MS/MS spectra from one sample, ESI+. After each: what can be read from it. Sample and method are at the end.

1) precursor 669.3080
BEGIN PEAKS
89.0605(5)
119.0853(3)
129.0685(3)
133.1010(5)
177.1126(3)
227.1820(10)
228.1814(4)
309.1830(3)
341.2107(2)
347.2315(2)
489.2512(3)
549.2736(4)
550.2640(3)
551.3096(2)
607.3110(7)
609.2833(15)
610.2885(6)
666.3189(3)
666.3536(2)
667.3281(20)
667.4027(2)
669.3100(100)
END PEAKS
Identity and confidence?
Best ion formula, uncertain: C31H50NaO14+. This scan alone may not settle the call. Elutes at 352 s.

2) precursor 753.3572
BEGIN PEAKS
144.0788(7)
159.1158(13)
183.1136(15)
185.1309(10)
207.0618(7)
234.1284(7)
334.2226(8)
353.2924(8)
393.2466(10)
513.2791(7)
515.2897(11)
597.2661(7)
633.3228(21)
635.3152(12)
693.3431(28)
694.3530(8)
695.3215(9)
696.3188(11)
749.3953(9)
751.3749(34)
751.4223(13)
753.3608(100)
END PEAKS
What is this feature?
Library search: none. Formula: undetermined. Fragments with one fitting formula: 159.1158 C12H15+. Elutes at 353 s.

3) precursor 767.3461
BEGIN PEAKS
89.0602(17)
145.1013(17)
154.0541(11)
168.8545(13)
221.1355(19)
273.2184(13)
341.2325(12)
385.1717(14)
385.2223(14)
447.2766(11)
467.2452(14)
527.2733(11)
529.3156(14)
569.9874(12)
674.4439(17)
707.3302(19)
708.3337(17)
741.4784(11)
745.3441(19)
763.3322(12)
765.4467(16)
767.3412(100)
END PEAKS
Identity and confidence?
Best ion formula, uncertain: C36H56NaO16+. This scan alone may not settle the call. Elutes at 350 s.
Peak assignments: 89.0602 C4H9O2+; 145.1013 C11H13+; 273.2184 C17H30NaO+; 341.2325 C19H33O5+; 385.1717 C15H29O11+; 385.2223 C20H33O7+; 707.3302 C36H51O14+ loss of H5NaO2; 767.3412 C36H56NaO16+ precursor

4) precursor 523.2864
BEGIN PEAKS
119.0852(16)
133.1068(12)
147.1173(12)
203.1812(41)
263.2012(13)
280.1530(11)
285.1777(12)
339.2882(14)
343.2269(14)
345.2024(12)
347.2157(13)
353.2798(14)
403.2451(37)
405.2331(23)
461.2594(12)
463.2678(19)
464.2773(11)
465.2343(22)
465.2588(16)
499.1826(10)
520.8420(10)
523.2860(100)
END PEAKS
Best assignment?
Best ion formula, uncertain: C26H44NaO9+. This scan alone may not settle the call. Elutes at 352 s.

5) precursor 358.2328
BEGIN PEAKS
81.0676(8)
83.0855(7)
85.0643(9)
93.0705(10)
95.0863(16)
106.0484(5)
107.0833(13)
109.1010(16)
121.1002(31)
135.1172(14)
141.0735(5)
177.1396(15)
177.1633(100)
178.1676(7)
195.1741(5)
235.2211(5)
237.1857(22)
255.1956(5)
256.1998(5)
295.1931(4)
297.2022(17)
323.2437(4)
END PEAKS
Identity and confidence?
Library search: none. Ranked ion formulas (unconfirmed): C17H32N3O5+, score 0.19. Fragments with one fitting formula: 135.1172 C10H15+, 121.1002 C9H13+, 109.1010 C8H13+, 95.0863 C7H11+, 93.0705 C7H9+, 83.0855 C6H11+. Elutes at 348 s.

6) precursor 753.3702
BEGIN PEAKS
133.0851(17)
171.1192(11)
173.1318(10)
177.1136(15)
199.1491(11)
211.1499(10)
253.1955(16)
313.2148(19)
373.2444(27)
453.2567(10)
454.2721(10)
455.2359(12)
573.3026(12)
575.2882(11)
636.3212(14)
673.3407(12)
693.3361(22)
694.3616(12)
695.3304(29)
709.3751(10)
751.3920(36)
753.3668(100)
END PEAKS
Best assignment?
Best ion formula, uncertain: C36H58NaO15+. This scan alone may not settle the call. Elutes at 352 s.

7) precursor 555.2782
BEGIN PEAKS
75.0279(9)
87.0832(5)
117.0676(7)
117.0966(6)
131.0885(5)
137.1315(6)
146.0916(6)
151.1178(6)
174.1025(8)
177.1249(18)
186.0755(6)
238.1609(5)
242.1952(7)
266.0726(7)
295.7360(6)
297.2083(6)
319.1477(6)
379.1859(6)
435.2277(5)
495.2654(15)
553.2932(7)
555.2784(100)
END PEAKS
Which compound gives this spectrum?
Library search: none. Formula: undetermined. Fragments with one fitting formula: 146.0916 C5H12N3O2+, 137.1315 C10H17+. Elutes at 351 s.

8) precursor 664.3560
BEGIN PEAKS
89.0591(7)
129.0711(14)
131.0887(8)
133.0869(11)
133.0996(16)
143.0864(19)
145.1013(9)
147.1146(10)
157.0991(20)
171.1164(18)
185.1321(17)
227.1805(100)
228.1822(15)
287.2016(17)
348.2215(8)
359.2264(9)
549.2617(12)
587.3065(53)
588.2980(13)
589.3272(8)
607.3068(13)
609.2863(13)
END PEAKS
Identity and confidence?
Best ion formula, uncertain: C31H54NO14+. Another ion of the same compound would help confirm this. Elutes at 350 s.

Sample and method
Organism: Homo sapiens
Instrument: maXis impact HD
Study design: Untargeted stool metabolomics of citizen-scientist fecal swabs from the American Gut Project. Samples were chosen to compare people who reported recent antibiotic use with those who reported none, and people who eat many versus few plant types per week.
Extract: 90% ethanol-water
Material: stool (fecal swab)
Method: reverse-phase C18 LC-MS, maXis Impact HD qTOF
Dataset: American Gut Phase 1 - Metabolomics
Repository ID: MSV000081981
